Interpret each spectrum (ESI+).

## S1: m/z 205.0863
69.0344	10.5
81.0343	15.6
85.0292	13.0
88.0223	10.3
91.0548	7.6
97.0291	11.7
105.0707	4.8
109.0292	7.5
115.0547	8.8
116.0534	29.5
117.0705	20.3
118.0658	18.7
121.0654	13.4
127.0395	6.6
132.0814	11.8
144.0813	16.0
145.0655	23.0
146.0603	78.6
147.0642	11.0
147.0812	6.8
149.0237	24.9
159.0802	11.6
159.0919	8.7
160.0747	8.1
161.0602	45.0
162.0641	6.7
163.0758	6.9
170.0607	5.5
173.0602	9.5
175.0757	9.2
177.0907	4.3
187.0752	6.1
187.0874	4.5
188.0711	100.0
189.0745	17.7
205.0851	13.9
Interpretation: Best ion formula, uncertain: C12H13O3+. Much of the strong signal is not assigned to this ion. tR 9.4 min.

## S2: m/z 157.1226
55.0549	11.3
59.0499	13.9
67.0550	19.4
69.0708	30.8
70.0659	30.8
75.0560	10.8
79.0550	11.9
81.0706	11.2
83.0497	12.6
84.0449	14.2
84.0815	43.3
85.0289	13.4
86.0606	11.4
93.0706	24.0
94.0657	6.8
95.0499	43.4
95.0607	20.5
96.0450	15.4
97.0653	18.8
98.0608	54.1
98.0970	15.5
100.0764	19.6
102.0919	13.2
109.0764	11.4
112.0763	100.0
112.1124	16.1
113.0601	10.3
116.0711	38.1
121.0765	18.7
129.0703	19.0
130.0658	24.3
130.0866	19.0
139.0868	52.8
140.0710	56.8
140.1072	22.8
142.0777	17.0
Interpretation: Low-mass fragments fit 113.0601 C6H9O2+, 112.1124 C7H14N+, 112.0763 C6H10NO+, 102.0919 C5H12NO+, 100.0764 C5H10NO+, 98.0970 C6H12N+, 98.0608 C5H8NO+, 97.0653 C6H9O+, 86.0606 C4H8NO+, 85.0289 C4H5O2+, 84.0815 C5H10N+, 84.0449 C4H6NO+, 83.0497 C5H7O+, 81.0706 C6H9+, 69.0708 C5H9+, 67.0550 C5H7+, 59.0499 C3H7O+, 55.0549 C4H7+. Formula: undetermined. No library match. tR 9.3 min.

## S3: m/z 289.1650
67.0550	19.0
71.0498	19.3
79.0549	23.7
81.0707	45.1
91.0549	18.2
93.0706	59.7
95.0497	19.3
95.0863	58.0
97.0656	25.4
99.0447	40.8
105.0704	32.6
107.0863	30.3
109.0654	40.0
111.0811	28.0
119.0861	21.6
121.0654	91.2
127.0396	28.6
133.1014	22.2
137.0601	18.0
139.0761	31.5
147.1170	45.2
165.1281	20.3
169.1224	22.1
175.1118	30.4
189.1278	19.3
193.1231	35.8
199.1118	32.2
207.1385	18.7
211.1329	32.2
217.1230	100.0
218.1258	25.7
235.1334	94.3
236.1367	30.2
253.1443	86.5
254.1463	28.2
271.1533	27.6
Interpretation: Likely formula C14H24O6 ([M+H]+, ion C14H25O6+). (p = 0.84). tR 9.4 min.
Peak formulas, by exact mass: 253.1443 C14H21O4+ (2 H2O lost); 235.1334 C14H19O3+ (3 H2O lost); 217.1230 C14H17O2+ (H8O4 lost); 207.1385 C13H19O2+ (CH6O4 lost); 193.1231 C12H17O2+ (C2H8O4 lost); 189.1278 C13H17O+; 175.1118 C12H15O+; 169.1224 C10H17O2+; 165.1281 C11H17O+; 147.1170 C11H15+; 139.0761 C8H11O2+; 137.0601 C8H9O2+; 133.1014 C10H13+; 127.0396 C6H7O3+; 121.0654 C8H9O+; 119.0861 C9H11+; 111.0811 C7H11O+; 109.0654 C7H9O+; 107.0863 C8H11+; 105.0704 C8H9+; 99.0447 C5H7O2+; 97.0656 C6H9O+; 95.0863 C7H11+; 95.0497 C6H7O+; 93.0706 C7H9+; 91.0549 C7H7+; 81.0707 C6H9+; 79.0549 C6H7+; 71.0498 C4H7O+; 67.0550 C5H7+

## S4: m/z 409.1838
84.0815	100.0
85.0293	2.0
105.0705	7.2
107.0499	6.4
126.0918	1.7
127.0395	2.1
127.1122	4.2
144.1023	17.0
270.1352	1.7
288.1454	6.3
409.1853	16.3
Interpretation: Low-mass fragments fit 144.1023 C7H14NO2+, 107.0499 C7H7O+, 105.0705 C8H9+, 84.0815 C5H10N+. Formula: undetermined. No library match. tR 9.3 min.

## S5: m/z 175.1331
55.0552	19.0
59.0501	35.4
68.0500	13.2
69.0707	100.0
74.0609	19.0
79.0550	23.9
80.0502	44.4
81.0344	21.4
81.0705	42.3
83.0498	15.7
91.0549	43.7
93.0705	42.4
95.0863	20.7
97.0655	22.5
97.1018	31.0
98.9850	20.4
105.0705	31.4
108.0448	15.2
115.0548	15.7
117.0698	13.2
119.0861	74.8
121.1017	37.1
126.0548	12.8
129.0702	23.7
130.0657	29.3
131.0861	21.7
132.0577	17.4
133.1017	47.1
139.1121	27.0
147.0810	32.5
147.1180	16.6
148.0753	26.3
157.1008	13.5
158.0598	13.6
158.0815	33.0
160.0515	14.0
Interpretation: Losses from the precursor: 2 H2O to 139.1121, 3 H2O to 121.1017. Low-mass fragments fit 97.1018 C7H13+, 69.0707 C5H9+. Formula: undetermined. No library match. tR 9.3 min.

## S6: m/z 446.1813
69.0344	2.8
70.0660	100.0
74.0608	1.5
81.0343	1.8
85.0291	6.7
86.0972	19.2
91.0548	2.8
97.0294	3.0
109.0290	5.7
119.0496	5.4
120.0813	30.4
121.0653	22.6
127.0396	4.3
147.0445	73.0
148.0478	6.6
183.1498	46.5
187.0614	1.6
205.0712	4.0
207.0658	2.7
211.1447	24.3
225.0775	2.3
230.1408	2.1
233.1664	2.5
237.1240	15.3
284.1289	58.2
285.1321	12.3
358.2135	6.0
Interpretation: Tentatively O=C(C=Cc1ccc(O)cc1)NCCc1ccc(OC2OC(CO)C(O)C(O)C2O)cc1 or a related isomer (C23H27NO8, [M+H]+). (p = 0.50). tR 9.3 min.
Chance of each structure for C23H27NO8 [M+H]+: O=C(C=Cc1ccc(O)cc1)NCCc1ccc(OC2OC(CO)C(O)C(O)C2O)cc1, p=0.12; O=C(C=Cc1ccc(OC2OC(CO)C(O)C(O)C2O)cc1)NCCc1ccc(O)cc1, p=0.11; not listed, p=0.77
Peak formulas, by exact mass: 284.1289 C17H18NO3+; 205.0712 C8H13O6+; 147.0445 C9H7O2+; 127.0396 C6H7O3+; 121.0653 C8H9O+; 120.0813 C8H10N+; 119.0496 C8H7O+; 109.0290 C6H5O2+; 86.0972 C5H12N+; 85.0291 C4H5O2+; 70.0660 C4H8N+

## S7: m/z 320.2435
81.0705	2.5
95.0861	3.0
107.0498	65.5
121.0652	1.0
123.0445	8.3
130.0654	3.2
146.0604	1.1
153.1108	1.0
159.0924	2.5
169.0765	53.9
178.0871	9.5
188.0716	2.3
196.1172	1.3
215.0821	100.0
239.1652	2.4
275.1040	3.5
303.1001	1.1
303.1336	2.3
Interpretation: Low-mass fragments fit 107.0498 C7H7O+. Formula: undetermined. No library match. tR 9.2 min.

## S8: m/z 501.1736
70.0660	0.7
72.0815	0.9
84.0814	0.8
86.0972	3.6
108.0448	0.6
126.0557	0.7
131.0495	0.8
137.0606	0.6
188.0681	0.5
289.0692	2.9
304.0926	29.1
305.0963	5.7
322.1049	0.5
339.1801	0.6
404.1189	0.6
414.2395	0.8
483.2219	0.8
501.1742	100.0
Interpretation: Low-mass fragments fit 86.0972 C5H12N+. Formula: undetermined. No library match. tR 9.4 min.

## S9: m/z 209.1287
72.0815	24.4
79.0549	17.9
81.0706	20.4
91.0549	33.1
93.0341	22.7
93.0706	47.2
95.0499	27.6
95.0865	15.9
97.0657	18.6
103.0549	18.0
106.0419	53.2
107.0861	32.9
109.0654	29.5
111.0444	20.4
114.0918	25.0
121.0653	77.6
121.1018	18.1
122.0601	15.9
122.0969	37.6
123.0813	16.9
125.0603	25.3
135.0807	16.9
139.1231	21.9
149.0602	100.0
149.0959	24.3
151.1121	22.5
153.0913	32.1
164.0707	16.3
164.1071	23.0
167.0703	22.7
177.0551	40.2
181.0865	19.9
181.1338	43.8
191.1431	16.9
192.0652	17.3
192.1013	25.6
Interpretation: Best ion formula, uncertain: C11H17N2O2+. (p = 0.76). tR 9.2 min.
Peak formulas, by exact mass: 181.1338 C10H17N2O+ (CO lost); 164.1071 C10H14NO+ (CH3NO lost); 164.0707 C9H10NO2+ (C2H7N lost); 153.0913 C9H13O2+ (C2H4N2 lost); 151.1121 C10H15O+ (CH2N2O lost); 149.0959 C10H13O+ (CH4N2O lost); 149.0602 C9H9O2+ (C2H8N2 lost); 139.1231 C8H15N2+ (C3H2O2 lost); 135.0807 C9H11O+ (C2H6N2O lost); 125.0603 C7H9O2+ (C4H8N2 lost); 123.0813 C8H11O+ (C3H6N2O lost); 122.0969 C8H12N+ (C3H5NO2 lost); 122.0601 C7H8NO+ (C4H9NO lost); 121.1018 C9H13+ (C2H4N2O2 lost); 121.0653 C8H9O+ (C3H8N2O lost); 114.0918 C6H12NO+ (C5H5NO lost); 111.0444 C6H7O2+ (C5H10N2 lost); 109.0654 C7H9O+; 107.0861 C8H11+; 106.0419 C7H6O+•; 103.0549 C8H7+; 97.0657 C6H9O+; 95.0865 C7H11+; 95.0499 C6H7O+; 93.0706 C7H9+; 93.0341 C6H5O+; 91.0549 C7H7+; 81.0706 C6H9+; 79.0549 C6H7+; 72.0815 C4H10N+

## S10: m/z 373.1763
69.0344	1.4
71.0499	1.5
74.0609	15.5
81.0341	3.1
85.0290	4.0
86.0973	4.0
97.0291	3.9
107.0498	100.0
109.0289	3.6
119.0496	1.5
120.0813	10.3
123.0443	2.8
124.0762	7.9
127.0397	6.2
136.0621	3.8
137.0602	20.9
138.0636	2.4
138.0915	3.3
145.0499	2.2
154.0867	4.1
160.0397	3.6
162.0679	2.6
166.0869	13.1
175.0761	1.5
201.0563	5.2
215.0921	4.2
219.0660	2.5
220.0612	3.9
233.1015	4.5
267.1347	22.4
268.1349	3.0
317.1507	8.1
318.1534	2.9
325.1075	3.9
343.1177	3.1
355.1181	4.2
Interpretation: Formula candidates: C20H25N2O5+ 0.68. The first would be C20H24N2O5 as [M+H]+. Under C20H25N2O5+: fragment formulas: 317.1507 C17H21N2O4+, 267.1347 C13H19N2O4+, 215.0921 C10H15O5+, 201.0563 C12H9O3+, 166.0869 C9H12NO2+, 154.0867 C8H12NO2+, 137.0602 C8H9O2+, 127.0397 C6H7O3+, 124.0762 C7H10NO+, 120.0813 C8H10N+, 107.0498 C7H7O+, 85.0290 C4H5O2+, 74.0609 C3H8NO+. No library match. tR 9.4 min.

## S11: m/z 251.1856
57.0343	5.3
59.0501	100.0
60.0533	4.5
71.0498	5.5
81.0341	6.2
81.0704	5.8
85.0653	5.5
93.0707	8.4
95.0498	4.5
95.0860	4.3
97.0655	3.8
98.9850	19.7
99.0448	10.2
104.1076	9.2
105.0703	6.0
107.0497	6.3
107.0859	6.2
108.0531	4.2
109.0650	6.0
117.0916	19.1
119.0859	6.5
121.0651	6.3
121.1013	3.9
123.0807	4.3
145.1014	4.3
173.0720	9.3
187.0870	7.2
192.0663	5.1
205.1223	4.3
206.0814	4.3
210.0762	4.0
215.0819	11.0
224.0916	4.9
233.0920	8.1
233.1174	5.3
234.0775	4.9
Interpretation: Likely formula C12H26O5 ([M+H]+, ion C12H27O5+). Class: Organooxygen compounds. (p = 0.86). tR 9.2 min.
Chance of each structure for C12H26O5 [M+H]+: Tetrapropylene glycol, CC(O)COC(C)COC(C)COC(C)CO, p=0.48; CC(O)COC(C)COCC(C)OCC(C)O, p=0.04; not listed, p=0.48
Peak formulas, by exact mass: 123.0807 C8H11O+; 121.0651 C8H9O+; 119.0859 C9H11+; 117.0916 C6H13O2+; 109.0650 C7H9O+; 107.0859 C8H11+; 107.0497 C7H7O+; 105.0703 C8H9+; 99.0448 C5H7O2+; 95.0860 C7H11+; 95.0498 C6H7O+; 93.0707 C7H9+; 85.0653 C5H9O+; 81.0704 C6H9+; 81.0341 C5H5O+; 71.0498 C4H7O+; 59.0501 C3H7O+; 57.0343 C3H5O+

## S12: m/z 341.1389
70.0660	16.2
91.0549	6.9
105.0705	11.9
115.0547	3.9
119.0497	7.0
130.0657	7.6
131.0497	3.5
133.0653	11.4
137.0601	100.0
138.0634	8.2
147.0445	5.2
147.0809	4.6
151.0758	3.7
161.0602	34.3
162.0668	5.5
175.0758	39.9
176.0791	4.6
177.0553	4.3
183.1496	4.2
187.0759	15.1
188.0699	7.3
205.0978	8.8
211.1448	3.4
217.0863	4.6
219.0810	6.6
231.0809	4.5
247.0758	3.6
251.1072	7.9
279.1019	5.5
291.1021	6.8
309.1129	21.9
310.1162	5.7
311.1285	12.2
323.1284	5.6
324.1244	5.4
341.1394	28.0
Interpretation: Losses from the precursor: CH2O to 311.1285, CH4O to 309.1129. Low-mass fragments fit 162.0668 C8H8N3O+, 130.0657 C9H8N+, 105.0705 C8H9+, 91.0549 C7H7+, 70.0660 C4H8N+. Formula candidates: C12H25N2O7S+ 0.08. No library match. tR 9.3 min.

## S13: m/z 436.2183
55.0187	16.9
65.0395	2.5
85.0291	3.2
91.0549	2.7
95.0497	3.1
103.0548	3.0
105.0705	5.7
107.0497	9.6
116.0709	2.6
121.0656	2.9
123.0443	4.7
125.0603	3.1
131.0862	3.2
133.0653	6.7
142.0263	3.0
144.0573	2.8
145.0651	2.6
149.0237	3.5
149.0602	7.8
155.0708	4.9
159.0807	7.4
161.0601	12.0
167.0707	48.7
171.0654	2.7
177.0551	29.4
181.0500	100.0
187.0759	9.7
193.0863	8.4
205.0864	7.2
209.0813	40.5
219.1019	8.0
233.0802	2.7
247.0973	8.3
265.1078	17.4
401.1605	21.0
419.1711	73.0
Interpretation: Low-mass fragments fit 107.0497 C7H7O+, 105.0705 C8H9+. Formula: undetermined. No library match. tR 9.3 min.

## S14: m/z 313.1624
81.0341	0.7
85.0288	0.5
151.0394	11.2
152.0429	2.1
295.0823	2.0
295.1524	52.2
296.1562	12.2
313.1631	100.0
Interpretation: Best ion formula, uncertain: C14H26NaO6+. (p = 0.89). tR 9.2 min.
Peak formulas, by exact mass: 313.1631 C14H26NaO6+ precursor; 295.1524 C14H24NaO5+ (H2O lost); 151.0394 C8H7O3+

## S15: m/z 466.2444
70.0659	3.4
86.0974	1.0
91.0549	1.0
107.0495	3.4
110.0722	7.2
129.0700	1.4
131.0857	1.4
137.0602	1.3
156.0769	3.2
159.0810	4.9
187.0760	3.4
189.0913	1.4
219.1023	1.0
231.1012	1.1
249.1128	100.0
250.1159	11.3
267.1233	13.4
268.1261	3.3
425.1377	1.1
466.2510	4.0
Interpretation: Best ion formula, uncertain: C24H36NO8+. (p = 0.51). tR 9.3 min.
Peak formulas, by exact mass: 466.2510 C24H36NO8+ precursor; 267.1233 C14H19O5+; 249.1128 C14H17O4+; 159.0810 C11H11O+

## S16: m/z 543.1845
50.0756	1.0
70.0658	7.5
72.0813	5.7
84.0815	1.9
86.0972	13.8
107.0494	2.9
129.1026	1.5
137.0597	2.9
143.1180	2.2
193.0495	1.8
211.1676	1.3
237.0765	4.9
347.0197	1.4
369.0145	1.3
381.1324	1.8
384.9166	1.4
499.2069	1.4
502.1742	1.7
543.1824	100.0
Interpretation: Losses from the precursor: C6H10O5 to 381.1324. Low-mass fragments fit 129.1026 C6H13N2O+, 107.0494 C7H7O+, 86.0972 C5H12N+, 84.0815 C5H10N+, 72.0813 C4H10N+, 70.0658 C4H8N+. Formula: undetermined. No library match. tR 9.3 min.

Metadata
Species: Cyrtopodium glutiniferum
Instrument: Q Exactive Plus
Preparation in this study: Orchid extracts analysed on a Q Exactive Plus mass spectrometer.
Project: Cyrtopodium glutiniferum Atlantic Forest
